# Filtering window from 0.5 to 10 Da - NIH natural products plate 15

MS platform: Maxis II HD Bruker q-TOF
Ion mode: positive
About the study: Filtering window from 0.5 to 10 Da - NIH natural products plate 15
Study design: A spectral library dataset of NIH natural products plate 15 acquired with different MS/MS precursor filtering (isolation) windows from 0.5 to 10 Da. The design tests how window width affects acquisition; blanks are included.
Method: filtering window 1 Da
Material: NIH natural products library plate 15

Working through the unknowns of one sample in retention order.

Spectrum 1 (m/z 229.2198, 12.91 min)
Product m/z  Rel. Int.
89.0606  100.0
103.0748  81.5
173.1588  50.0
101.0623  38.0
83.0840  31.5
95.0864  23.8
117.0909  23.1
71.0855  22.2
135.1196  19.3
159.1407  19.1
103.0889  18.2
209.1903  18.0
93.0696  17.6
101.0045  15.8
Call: No annotation.

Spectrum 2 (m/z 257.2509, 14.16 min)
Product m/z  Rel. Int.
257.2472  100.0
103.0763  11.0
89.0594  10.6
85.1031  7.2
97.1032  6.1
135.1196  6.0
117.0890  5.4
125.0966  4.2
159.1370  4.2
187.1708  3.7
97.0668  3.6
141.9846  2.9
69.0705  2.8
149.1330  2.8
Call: Ion formula probably C16H33O2+.

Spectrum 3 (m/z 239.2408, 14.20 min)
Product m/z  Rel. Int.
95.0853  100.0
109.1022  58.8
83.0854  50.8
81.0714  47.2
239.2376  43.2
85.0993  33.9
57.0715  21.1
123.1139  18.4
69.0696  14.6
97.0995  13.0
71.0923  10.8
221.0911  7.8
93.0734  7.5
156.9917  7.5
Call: Not annotated.

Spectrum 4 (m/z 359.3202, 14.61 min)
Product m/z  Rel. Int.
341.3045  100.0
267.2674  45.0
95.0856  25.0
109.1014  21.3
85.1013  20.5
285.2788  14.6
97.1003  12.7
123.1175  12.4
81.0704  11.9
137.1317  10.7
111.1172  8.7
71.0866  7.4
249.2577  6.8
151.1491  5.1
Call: Likely the lipid MG 18:0 (C21H42O4, [M+H]+).
Peak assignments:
71.0866 = C5H11+
81.0704 = C6H9+
85.1013 = C6H13+
95.0856 = C7H11+
97.1003 = C7H13+
109.1014 = C8H13+
111.1172 = C8H15+
123.1175 = C9H15+
137.1317 = C10H17+
151.1491 = C11H19+
249.2577 = C18H33+
267.2674 = C18H35O+
285.2788 = C18H37O2+
341.3045 = C21H41O3+

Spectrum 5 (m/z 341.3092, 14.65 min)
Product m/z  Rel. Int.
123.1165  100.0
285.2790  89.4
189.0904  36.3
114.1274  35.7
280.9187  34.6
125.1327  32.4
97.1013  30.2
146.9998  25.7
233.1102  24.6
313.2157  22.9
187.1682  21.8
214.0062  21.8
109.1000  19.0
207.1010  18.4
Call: By mass alone: 125.1327 C9H17+, 114.1274 C7H16N+, 97.1013 C7H13+.

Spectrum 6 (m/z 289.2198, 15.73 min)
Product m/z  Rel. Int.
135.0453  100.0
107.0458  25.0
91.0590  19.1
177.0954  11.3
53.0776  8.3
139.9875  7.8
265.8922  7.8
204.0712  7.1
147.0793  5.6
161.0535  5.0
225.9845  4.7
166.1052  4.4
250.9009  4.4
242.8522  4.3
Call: Ion formula probably C19H29O2+. A better scan would help confirm this.
Peak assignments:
135.0453 = C8H7O2+
Chance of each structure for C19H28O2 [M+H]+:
pipataline, CCCCCCCCCCC=Cc1ccc2c(c1)OCO2: 31%
4-dodec-11-enylbenzoic acid, C=CCCCCCCCCCCc1ccc(C(=O)O)cc1: 7%
none of these: 62%

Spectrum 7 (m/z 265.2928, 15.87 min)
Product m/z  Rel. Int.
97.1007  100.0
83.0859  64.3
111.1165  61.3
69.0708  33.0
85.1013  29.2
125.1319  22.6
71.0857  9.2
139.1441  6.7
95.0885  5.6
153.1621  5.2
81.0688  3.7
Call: Ion formula probably C19H37+. A better scan would help confirm this.
Peak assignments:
69.0708 = C5H9+
71.0857 = C5H11+
83.0859 = C6H11+
85.1013 = C6H13+
97.1007 = C7H13+
111.1165 = C8H15+
125.1319 = C9H17+

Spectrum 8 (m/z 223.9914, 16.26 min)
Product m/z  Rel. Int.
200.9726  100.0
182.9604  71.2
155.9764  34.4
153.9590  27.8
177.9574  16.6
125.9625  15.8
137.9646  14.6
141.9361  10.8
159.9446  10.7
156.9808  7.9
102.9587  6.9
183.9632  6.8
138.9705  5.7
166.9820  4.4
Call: Likely inorganic or metal-containing ion.

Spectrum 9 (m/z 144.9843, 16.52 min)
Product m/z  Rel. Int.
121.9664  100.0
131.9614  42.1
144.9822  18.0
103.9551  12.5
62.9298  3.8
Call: Likely chromium adduct ion: CrC2H7NO3+.

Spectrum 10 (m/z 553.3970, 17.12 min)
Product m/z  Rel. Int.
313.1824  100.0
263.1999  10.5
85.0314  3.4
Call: Ion formula probably C30H58NaO5S+.
Chance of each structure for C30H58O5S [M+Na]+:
Didodecyl 3,3'-sulphinylbispropionate, CCCCCCCCCCCCOC(=O)CC[S+]([O-])CCC(=O)OCCCCCCCCCCCC: 37%
none of these: 63%

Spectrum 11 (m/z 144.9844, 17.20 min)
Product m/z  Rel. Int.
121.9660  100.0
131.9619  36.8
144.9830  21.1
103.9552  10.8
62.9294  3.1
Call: Likely chromium adduct ion: CrC2H7NO3+.

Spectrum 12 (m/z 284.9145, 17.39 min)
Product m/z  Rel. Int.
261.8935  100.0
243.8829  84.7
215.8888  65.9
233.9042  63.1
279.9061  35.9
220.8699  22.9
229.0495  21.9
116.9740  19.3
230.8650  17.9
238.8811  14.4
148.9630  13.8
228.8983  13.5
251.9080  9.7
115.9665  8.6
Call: Likely inorganic or metal-containing ion.

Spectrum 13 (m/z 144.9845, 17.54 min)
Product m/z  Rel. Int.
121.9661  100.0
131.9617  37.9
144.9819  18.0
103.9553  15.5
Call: Likely chromium adduct ion: CrC2H7NO3+.

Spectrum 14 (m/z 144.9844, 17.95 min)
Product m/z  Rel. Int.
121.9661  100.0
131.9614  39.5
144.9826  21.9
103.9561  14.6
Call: Likely chromium adduct ion: CrC2H7NO3+.

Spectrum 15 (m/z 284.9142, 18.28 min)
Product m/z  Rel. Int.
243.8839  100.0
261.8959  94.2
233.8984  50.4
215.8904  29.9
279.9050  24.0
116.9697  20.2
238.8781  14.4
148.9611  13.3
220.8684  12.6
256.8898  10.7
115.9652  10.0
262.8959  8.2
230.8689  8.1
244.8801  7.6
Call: Likely inorganic or metal-containing ion.

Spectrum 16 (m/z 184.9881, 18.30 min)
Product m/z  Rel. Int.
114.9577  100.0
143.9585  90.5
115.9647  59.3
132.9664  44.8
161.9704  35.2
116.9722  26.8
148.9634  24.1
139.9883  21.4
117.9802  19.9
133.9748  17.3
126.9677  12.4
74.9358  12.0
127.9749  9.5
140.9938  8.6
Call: Likely inorganic or metal-containing ion.

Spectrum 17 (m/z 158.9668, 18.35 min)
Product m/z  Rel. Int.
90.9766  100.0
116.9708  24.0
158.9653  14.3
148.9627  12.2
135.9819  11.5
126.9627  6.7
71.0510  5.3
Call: Likely inorganic or metal-containing ion.

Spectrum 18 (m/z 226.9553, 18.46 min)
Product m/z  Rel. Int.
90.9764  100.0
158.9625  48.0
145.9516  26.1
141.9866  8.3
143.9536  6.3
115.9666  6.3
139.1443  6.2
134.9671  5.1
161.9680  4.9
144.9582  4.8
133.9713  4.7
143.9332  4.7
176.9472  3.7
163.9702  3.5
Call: Likely inorganic or metal-containing ion. A better scan would help confirm this.

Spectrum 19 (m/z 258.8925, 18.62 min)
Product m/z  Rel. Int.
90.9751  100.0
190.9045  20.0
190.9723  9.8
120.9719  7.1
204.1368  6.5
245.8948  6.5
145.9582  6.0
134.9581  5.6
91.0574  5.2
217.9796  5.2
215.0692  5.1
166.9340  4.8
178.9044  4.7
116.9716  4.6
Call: Likely inorganic or metal-containing ion. A better scan would help confirm this.

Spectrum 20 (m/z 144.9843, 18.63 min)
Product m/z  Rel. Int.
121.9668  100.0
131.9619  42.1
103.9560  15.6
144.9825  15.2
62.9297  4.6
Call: Likely chromium adduct ion: CrC2H7NO3+.

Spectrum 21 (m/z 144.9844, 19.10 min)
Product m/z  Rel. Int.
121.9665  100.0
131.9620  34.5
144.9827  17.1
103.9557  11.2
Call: Likely chromium adduct ion: CrC2H7NO3+.

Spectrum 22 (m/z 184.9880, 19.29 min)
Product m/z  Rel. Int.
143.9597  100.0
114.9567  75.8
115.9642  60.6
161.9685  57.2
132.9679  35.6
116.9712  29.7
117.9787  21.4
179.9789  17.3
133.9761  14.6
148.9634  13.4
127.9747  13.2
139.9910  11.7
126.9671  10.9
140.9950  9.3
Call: Likely inorganic or metal-containing ion.

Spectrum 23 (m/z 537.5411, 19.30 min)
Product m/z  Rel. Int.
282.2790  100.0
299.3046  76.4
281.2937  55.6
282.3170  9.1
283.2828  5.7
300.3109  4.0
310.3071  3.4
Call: [M+H]+ of C34H68N2O2; a weak lead is N-[2-(hexadecanoylamino)ethyl]hexadecanamide, CCCCCCCCCCCCCCCC(=O)NCCNC(=O)CCCCCCCCCCCCCCC or something close to it. Likely class: Fatty Acyls.
Peak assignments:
281.2937 = C18H37N2+
282.2790 = C18H36NO+
282.3170 = C19H40N+
299.3046 = C18H39N2O+
Chance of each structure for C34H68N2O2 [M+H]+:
N-[2-(hexadecanoylamino)ethyl]hexadecanamide, CCCCCCCCCCCCCCCC(=O)NCCNC(=O)CCCCCCCCCCCCCCC: 66%
none of these: 34%

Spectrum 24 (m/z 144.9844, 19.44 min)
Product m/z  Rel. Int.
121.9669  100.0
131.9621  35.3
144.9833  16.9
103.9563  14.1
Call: Likely chromium adduct ion: CrC2H7NO3+.

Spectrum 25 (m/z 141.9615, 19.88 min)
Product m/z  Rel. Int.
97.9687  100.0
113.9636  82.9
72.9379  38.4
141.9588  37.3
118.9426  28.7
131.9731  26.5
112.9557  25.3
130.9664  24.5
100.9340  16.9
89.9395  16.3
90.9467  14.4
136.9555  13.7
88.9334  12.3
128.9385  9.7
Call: Likely inorganic or metal-containing ion.

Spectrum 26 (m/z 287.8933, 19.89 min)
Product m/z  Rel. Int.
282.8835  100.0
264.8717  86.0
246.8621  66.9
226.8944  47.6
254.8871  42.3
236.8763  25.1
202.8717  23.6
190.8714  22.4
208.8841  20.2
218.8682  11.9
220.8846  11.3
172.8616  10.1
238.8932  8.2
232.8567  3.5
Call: Likely inorganic or metal-containing ion.

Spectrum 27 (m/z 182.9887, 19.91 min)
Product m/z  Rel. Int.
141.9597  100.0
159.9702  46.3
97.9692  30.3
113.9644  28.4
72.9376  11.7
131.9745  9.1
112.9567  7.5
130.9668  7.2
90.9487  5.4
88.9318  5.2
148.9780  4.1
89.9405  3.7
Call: Likely inorganic or metal-containing ion.

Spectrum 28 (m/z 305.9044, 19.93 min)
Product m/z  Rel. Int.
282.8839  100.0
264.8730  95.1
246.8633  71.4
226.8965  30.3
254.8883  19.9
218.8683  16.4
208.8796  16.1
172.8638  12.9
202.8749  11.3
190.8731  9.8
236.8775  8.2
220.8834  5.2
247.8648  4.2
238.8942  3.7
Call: Likely inorganic or metal-containing ion.

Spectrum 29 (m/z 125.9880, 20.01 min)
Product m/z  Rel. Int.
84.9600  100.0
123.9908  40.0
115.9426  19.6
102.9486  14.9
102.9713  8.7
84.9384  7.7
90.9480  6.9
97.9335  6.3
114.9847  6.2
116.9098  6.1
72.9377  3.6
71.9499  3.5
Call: Likely inorganic or metal-containing ion.

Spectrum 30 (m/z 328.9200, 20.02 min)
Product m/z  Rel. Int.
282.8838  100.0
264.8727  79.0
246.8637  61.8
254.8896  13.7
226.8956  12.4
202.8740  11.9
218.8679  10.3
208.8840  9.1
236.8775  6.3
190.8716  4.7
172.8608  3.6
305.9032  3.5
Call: Likely inorganic or metal-containing ion.
